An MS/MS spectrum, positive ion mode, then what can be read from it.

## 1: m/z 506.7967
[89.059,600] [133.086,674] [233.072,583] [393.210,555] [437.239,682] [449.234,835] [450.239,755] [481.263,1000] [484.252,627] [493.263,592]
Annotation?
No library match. No formula scored well. Small ions: 133.086 C6H13O3+, 89.059 C4H9O2+. Possible markers: 133.086 (polyethylene glycol unit), 89.059 (polyethylene glycol unit). Observed at 234 s.

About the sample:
Source given for the study: Marine Sediment
Acquired on: impact
Study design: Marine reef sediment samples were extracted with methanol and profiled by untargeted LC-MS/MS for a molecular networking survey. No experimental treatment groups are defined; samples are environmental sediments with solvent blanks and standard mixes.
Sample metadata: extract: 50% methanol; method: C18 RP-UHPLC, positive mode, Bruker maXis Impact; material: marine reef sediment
Dataset: SEED Sediment Samples Dec 2018
